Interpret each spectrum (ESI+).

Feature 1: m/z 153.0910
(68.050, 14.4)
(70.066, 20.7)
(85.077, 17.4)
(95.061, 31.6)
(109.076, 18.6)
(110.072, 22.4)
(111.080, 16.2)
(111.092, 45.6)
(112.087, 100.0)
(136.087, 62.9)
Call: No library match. Formula: undetermined. Low-mass fragments fit 136.087 C7H10N3+, 112.087 C5H10N3+, 111.092 C6H11N2+, 111.080 C7H11O+, 110.072 C5H8N3+, 109.076 C6H9N2+, 95.061 C5H7N2+, 85.077 C4H9N2+. RT 0.8 min.

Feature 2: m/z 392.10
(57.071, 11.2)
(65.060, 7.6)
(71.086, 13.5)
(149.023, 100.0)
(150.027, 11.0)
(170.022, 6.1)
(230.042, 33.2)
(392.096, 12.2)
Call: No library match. Formula: undetermined. Low-mass fragments fit 149.023 C8H5O3+, 71.086 C5H11+. RT 0.9 min.

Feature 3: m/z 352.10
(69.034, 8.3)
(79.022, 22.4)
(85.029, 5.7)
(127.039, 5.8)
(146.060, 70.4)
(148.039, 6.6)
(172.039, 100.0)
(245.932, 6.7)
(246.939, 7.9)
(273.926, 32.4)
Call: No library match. Formula: undetermined. Low-mass fragments fit 146.060 C9H8NO+, 127.039 C6H7O3+, 85.029 C4H5O2+, 69.034 C4H5O+. RT 1.4 min.

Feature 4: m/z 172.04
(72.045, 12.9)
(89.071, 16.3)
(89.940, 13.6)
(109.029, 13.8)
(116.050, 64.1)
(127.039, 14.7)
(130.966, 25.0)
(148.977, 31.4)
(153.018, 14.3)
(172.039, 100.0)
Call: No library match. Formula: undetermined. Low-mass fragments fit 116.050 C8H6N+. RT 1.4 min.

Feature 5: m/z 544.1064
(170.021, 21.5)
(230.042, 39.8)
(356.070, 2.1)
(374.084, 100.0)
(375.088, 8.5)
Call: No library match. Formula: undetermined. RT 1.4 min.

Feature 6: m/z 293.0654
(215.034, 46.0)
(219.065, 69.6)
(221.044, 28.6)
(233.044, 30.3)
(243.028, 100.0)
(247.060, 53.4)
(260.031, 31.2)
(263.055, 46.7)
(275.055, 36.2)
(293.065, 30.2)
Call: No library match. Formula: undetermined. RT 1.8 min.

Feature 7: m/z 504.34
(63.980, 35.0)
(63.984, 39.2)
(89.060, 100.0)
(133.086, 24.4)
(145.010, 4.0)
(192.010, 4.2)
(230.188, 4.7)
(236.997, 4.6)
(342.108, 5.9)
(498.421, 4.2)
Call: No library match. Formula: undetermined. Low-mass fragments fit 133.086 C6H13O3+, 89.060 C4H9O2+. RT 1.8 min.

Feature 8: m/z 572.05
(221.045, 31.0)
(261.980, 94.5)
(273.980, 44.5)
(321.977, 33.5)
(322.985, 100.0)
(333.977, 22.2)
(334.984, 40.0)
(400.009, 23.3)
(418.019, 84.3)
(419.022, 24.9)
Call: Reads as inorganic or metal-containing ion. Confidence 0.80. RT 1.9 min.

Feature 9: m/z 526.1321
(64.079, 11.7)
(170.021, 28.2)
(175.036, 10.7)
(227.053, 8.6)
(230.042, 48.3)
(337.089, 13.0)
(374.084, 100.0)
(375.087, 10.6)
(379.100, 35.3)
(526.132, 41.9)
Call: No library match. Formula: undetermined. RT 2.6 min.

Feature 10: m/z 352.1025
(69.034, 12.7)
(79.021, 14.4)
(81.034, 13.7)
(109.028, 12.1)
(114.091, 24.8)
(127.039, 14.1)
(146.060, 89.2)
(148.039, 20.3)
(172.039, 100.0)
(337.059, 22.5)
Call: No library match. Formula: undetermined. Low-mass fragments fit 148.039 C8H6NO2+, 146.060 C9H8NO+, 127.039 C6H7O3+, 114.091 C6H12NO+, 109.028 C6H5O2+, 81.034 C5H5O+, 69.034 C4H5O+. RT 2.6 min.

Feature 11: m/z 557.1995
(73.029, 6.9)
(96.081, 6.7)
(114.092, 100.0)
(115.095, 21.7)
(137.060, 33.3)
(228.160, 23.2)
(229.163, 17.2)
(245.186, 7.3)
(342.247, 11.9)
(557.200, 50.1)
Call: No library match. Formula: undetermined. Low-mass fragments fit 114.092 C6H12NO+, 96.081 C6H10N+, 73.029 C3H5O2+. RT 2.8 min.

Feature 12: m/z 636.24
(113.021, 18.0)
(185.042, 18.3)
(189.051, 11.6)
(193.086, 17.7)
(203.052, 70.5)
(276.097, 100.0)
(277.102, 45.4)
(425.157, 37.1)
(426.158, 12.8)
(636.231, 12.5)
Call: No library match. Formula: undetermined. RT 2.8 min.

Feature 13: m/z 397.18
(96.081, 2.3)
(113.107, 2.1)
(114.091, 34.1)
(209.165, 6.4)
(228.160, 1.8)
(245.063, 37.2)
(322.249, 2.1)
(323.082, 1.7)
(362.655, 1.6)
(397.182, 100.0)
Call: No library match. Formula: undetermined. Low-mass fragments fit 114.091 C6H12NO+, 96.081 C6H10N+. RT 3.0 min.

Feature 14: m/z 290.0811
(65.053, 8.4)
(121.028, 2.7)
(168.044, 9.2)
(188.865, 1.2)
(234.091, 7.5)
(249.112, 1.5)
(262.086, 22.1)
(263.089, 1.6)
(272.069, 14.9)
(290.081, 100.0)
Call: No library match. Formula: undetermined. RT 3.5 min.

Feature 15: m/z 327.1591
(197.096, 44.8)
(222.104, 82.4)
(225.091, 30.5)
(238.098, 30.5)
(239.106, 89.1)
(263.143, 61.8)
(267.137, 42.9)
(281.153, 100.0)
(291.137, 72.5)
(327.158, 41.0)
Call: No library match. Formula: undetermined. RT 3.8 min.

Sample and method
Source: Euphorbiaceae
Acquired on: Q-Exactive Plus
Preparation in this study: Crude EtOAc extracts of plant material; LC-MS/MS on Q-Exactive Plus, data-dependent MS2, positive ionisation.
This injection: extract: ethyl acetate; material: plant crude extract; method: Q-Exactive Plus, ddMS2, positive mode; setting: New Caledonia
Study: New Caledonian Euphorbiaceae part2
Accession: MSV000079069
